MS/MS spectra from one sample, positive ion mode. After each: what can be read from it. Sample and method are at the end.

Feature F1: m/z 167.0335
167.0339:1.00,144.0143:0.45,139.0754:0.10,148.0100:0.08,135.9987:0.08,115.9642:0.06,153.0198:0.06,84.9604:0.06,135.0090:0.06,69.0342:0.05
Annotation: By mass alone: 69.0342 C4H5O+. It comes off at 4.2 min.

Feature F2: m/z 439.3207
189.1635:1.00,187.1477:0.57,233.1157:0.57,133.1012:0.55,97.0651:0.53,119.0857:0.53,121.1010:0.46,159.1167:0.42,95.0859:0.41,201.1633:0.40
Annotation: By mass alone: 159.1167 C12H15+, 119.0857 C9H11+, 97.0651 C6H9O+, 95.0859 C7H11+. It comes off at 3.9 min.

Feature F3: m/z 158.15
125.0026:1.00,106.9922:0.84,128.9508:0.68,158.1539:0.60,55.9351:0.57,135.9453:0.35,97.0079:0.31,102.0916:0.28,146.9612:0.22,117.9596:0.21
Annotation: Not annotated. It comes off at 3.9 min.

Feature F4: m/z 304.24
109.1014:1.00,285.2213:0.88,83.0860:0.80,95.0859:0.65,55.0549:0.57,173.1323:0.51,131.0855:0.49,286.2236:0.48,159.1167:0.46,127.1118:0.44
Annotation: By mass alone: 173.1323 C13H17+, 159.1167 C12H15+, 131.0855 C10H11+, 109.1014 C8H13+, 95.0859 C7H11+, 83.0860 C6H11+, 55.0549 C4H7+. It comes off at 4.0 min.

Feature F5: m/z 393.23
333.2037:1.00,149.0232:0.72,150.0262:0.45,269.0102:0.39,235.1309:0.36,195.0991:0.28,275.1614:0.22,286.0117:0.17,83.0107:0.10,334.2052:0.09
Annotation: Unassigned. It comes off at 4.2 min.

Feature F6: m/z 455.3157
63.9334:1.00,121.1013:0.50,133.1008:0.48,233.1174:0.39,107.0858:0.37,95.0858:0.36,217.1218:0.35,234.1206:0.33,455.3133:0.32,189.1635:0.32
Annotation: By mass alone: 107.0858 C8H11+, 95.0858 C7H11+. It comes off at 4.0 min.

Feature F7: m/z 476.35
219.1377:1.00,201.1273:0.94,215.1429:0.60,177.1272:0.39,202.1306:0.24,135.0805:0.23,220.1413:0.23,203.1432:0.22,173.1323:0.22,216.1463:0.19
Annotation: By mass alone: 173.1323 C13H17+. It comes off at 4.0 min.

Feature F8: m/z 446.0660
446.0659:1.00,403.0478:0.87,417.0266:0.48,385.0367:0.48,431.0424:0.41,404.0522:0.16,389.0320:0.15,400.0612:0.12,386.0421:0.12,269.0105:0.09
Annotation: Unknown. It comes off at 4.1 min.

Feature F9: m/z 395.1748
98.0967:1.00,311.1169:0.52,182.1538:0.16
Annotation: By mass alone: 98.0967 C6H12N+. It comes off at 4.0 min.

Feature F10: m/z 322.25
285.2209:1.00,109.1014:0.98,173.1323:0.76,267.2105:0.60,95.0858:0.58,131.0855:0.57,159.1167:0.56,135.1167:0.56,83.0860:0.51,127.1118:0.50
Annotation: By mass alone: 173.1323 C13H17+, 159.1167 C12H15+, 131.0855 C10H11+, 109.1014 C8H13+, 95.0858 C7H11+, 83.0860 C6H11+. It comes off at 4.0 min.

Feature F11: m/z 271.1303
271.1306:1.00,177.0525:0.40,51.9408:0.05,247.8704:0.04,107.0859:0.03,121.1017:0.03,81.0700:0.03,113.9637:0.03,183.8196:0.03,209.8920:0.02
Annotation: By mass alone: 107.0859 C8H11+, 81.0700 C6H9+. It comes off at 4.0 min.

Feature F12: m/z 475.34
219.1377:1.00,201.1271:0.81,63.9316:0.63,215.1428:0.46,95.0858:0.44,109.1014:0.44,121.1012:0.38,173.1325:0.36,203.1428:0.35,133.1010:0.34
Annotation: By mass alone: 173.1325 C13H17+, 109.1014 C8H13+, 95.0858 C7H11+. It comes off at 4.0 min.

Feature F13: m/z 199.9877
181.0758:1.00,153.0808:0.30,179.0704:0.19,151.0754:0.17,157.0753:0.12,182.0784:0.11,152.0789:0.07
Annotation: Probably not a sample metabolite as such: iron adduct ion, FeC5H8N2O3+. This scan alone may not settle the call. Estimated probability 0.94. It comes off at 4.1 min.

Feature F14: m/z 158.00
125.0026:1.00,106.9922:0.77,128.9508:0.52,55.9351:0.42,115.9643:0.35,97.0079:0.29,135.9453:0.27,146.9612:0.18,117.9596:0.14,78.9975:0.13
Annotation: Likely inorganic or metal-containing ion. Estimated probability 0.80. It comes off at 4.0 min.

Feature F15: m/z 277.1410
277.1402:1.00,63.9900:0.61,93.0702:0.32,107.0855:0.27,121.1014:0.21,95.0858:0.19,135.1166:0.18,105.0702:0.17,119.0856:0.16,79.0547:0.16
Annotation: By mass alone: 119.0856 C9H11+, 107.0855 C8H11+, 105.0702 C8H9+, 95.0858 C7H11+, 93.0702 C7H9+, 79.0547 C6H7+. It comes off at 3.9 min.

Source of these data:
Sample origin: Euphorbiaceae
Instrument: Q-Exactive Plus
Preparation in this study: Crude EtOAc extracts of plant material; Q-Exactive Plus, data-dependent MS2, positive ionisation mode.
Method: Q-Exactive Plus, ddMS2, positive mode
Setting: New Caledonia
Extract: ethyl acetate
Material: plant crude extract
Title: New Caledonian Euphorbiaceae part1
Accession: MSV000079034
